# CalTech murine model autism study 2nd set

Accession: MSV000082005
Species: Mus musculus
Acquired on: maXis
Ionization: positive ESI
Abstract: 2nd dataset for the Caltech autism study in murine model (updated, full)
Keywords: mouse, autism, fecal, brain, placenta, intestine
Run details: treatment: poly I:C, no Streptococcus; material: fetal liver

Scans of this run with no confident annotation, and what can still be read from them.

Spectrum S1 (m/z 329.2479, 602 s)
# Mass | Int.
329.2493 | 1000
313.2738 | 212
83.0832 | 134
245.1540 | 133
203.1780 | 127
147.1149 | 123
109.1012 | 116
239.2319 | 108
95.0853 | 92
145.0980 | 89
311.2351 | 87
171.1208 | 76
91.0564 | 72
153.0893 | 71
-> Composition C22H33O2+; not identified further.

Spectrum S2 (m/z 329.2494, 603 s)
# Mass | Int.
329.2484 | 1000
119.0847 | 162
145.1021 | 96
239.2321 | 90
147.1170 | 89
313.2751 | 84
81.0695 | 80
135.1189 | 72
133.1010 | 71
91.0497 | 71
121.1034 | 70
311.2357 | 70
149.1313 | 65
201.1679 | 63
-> Composition C22H33O2+; not identified further. This scan alone may not settle the call.

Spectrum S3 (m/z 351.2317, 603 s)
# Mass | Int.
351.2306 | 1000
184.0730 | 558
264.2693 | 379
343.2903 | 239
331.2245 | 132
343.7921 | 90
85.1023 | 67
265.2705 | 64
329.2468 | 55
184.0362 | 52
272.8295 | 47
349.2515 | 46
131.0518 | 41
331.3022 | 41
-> Losses from the precursor: HF to 331.2245.

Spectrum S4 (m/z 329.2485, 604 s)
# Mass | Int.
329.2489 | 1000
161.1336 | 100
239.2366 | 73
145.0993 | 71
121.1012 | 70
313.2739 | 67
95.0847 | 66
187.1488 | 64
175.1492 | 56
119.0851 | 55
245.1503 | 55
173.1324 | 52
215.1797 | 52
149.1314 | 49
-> Composition C22H33O2+; not identified further.

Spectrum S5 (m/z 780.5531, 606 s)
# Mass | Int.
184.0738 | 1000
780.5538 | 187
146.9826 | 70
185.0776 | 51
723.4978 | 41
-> Ion formula probably C42H80NNaO8P+. Likely class: Glycerophospholipids. (p = 0.62).
Peak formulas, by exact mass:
- m/z 780.5538 precursor
- m/z 146.9826 C2H5NaO4P+

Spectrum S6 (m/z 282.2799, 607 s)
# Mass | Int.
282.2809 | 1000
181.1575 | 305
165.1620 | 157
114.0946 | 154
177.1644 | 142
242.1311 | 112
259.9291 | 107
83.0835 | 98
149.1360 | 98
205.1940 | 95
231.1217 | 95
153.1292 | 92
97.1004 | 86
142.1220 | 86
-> Ion formula probably C18H36NO+.

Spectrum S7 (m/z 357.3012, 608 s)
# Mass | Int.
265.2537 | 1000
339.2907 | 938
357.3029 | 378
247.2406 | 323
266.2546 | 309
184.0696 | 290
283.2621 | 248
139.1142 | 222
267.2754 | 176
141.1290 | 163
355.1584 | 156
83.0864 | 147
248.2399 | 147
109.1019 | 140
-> C21H41O4+; most likely C21H40O4 as [M+H]+. No structure assigned. (p = 0.74).
Peak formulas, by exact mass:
- m/z 357.3029 precursor
- m/z 339.2907 C21H39O3+ (loss of H2O)
- m/z 283.2621 C18H35O2+ (loss of C3H6O2)
- m/z 265.2537 C18H33O+ (loss of C3H8O3)
- m/z 247.2406 C18H31+
- m/z 109.1019 C8H13+
- m/z 83.0864 C6H11+

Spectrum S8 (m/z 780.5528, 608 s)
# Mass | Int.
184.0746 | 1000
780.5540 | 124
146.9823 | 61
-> Ion formula probably C42H80NNaO8P+. (p = 0.62).
Peak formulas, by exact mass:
- m/z 780.5540 precursor
- m/z 184.0746 C12H10NO+
- m/z 146.9823 C2H5NaO4P+

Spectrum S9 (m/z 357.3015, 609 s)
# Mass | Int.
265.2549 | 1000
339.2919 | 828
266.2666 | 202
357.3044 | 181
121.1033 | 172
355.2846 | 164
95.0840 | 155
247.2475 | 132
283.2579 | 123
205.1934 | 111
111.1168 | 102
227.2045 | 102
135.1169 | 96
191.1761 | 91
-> Composition C21H41O4+; not identified further. This scan alone may not settle the call.

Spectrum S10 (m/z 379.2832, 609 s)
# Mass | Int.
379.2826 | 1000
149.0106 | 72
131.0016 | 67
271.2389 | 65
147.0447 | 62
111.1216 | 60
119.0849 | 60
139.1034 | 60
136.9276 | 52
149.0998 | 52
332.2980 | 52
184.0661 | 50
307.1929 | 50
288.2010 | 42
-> Composition C21H40NaO4+; not identified further. Another ion of the same compound would help confirm this.

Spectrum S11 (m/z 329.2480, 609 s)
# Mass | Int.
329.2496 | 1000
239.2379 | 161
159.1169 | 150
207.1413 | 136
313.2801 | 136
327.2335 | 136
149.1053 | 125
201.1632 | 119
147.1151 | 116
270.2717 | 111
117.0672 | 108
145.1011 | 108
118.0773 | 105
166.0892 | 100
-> Composition C22H33O2+; not identified further.

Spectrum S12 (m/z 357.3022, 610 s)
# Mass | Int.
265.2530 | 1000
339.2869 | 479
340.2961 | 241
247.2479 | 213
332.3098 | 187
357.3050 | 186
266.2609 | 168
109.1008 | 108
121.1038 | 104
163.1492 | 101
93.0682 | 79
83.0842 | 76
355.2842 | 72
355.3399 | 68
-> Composition C21H41O4+; not identified further. This scan alone may not settle the call. (p = 0.97).
Peak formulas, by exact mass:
- m/z 339.2869 C21H39O3+ (loss of H2O)
- m/z 265.2530 C18H33O+ (loss of C3H8O3)
- m/z 109.1008 C8H13+

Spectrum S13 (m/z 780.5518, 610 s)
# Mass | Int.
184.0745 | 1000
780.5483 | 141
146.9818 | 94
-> Ion formula probably C42H80NNaO8P+. (p = 0.62).
Peak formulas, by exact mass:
- m/z 780.5483 precursor
- m/z 184.0745 C12H10NO+
- m/z 146.9818 C2H5NaO4P+

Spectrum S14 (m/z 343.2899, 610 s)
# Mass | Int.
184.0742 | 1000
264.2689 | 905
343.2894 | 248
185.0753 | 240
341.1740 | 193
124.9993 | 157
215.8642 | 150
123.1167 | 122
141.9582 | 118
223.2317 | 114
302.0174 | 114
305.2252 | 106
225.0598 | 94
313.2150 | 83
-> Low-mass fragments fit 123.1167 C9H15+.

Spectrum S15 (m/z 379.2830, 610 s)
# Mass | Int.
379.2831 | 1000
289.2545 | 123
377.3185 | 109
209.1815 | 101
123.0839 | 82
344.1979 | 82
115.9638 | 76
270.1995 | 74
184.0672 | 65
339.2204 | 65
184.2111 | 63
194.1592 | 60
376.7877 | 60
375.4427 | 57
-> Ion formula probably C21H40NaO4+. Another ion of the same compound would help confirm this.

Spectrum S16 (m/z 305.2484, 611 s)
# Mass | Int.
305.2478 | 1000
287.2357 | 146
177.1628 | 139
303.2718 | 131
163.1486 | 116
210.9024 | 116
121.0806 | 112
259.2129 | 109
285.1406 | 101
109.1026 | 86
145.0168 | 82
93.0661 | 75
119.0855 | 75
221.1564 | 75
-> C20H33O2+; most likely C20H32O2 as [M+H]+. No structure assigned.

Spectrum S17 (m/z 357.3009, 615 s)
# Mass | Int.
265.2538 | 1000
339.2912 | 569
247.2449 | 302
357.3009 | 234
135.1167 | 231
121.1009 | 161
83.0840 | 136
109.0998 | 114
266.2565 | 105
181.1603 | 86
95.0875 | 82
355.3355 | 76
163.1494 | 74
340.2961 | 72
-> Composition C21H41O4+; not identified further. This scan alone may not settle the call. (p = 0.98).
Peak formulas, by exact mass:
- m/z 357.3009 precursor
- m/z 339.2912 C21H39O3+ (loss of H2O)
- m/z 265.2538 C18H33O+ (loss of C3H8O3)
- m/z 135.1167 C10H15+
- m/z 121.1009 C9H13+

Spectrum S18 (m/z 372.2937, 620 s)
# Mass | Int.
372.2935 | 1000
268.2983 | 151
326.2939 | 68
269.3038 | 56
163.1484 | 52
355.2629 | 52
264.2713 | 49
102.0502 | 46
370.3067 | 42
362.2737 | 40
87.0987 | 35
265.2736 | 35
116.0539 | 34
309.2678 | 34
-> Ion formula probably C21H42NO2S+. This scan alone may not settle the call.

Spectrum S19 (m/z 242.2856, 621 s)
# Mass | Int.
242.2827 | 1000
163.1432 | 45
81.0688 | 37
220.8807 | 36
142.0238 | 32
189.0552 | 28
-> Ion formula probably C16H36N+.

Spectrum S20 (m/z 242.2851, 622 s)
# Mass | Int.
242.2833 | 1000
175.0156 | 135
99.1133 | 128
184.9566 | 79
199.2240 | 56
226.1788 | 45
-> Composition C16H36N+; not identified further.

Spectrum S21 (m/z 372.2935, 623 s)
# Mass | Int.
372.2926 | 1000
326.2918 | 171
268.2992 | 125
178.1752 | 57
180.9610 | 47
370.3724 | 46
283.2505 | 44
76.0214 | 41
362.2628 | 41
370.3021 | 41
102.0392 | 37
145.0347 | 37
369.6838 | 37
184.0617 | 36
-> Ion formula probably C21H42NO2S+. This scan alone may not settle the call.

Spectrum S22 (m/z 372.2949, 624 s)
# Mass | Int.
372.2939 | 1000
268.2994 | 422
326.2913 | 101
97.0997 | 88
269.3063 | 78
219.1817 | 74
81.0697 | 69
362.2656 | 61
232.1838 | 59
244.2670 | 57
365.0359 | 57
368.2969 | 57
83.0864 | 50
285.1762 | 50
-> Ion formula probably C21H42NO2S+. This scan alone may not settle the call. (p = 0.77).
Peak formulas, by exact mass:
- m/z 372.2939 precursor
- m/z 268.2994 C18H38N+
- m/z 83.0864 C6H11+
- m/z 81.0697 C6H9+
Candidates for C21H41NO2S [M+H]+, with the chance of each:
- 2-(octadec-9-enylamino)-3-sulfanylpropanoic acid, CCCCCCCCC=CCCCCCCCCNC(CS)C(=O)O, p=0.11
- not listed, p=0.89

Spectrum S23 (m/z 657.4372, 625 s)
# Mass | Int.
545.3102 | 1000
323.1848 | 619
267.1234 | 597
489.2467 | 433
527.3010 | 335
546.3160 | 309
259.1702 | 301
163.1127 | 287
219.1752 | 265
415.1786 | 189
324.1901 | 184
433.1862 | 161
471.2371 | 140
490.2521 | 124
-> Tentatively CC(C)(C)c1cc(CCC(=O)OCC(CO)(CO)COC(=O)CCc2cc(C(C)(C)C)c(O)c(C(C)(C)C)c2)cc(C(C)(C)C)c1O or a related isomer (C39H60O8, [M+H]+). (p = 0.52).
Peak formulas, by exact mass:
- m/z 545.3102 C31H45O8+
- m/z 527.3010 C31H43O7+
- m/z 489.2467 C27H37O8+
- m/z 471.2371 C27H35O7+
- m/z 433.1862 C23H29O8+
- m/z 323.1848 C18H27O5+
- m/z 267.1234 C14H19O5+
- m/z 259.1702 C17H23O2+
- m/z 219.1752 C15H23O+
- m/z 163.1127 C11H15O+
Candidates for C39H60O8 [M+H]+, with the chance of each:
- CC(C)(C)c1cc(CCC(=O)OCC(CO)(CO)COC(=O)CCc2cc(C(C)(C)C)c(O)c(C(C)(C)C)c2)cc(C(C)(C)C)c1O, p=0.36
- CC(C)(C)c1cc(CCC(=O)OCC(C)(COC(=O)CCc2cc(C(C)(C)C)c(O)c(C(C)(C)C)c2)C(O)O)cc(C(C)(C)C)c1O, p=0.04
- not listed, p=0.60

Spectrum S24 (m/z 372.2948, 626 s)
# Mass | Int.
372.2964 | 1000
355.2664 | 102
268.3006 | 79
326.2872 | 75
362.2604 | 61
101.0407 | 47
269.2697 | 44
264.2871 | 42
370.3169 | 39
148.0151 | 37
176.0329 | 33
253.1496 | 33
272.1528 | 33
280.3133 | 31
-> Losses from the precursor: NH3 to 355.2664, CH2O2 to 326.2872. Ranked ion formulas (unconfirmed): C21H42NO2S+, score 0.14.

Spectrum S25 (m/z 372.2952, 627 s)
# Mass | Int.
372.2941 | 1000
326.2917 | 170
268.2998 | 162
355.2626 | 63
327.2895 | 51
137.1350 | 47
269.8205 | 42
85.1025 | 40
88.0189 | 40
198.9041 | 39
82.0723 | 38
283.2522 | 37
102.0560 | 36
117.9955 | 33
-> Ion formula probably C21H42NO2S+. This scan alone may not settle the call.

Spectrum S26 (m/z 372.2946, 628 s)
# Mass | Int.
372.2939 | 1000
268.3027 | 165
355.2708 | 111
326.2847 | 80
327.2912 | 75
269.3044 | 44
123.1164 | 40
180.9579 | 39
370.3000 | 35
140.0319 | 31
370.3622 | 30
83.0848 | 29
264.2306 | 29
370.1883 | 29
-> Ion formula probably C21H42NO2S+. This scan alone may not settle the call.

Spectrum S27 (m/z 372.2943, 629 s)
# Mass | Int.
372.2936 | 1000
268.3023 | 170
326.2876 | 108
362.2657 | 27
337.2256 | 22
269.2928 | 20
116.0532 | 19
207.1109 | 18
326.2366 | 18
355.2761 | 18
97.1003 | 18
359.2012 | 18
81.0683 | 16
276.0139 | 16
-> Ion formula probably C21H42NO2S+. This scan alone may not settle the call.

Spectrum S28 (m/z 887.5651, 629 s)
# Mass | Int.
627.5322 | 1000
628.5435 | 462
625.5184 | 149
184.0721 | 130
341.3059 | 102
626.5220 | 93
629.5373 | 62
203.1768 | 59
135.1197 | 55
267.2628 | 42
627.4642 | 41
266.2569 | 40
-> Tentatively the lipid PI 38:4 (C47H83O13P, [M+H]+). (p = 0.50).
Peak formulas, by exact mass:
- m/z 628.5435 C41H72O4+•
- m/z 627.5322 C41H71O4+
- m/z 341.3059 C21H41O3+
- m/z 184.0721 C9H12O4+•

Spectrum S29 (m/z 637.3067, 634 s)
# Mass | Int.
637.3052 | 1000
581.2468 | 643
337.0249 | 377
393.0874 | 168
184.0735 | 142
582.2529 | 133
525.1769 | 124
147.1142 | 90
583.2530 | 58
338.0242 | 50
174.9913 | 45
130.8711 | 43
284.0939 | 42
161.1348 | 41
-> Ion formula probably C23H46N6NaO13+. This scan alone may not settle the call. (p = 0.57).
Peak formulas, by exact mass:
- m/z 637.3052 precursor
- m/z 525.1769 C15H30N6NaO13+
- m/z 284.0939 C17H10N5+
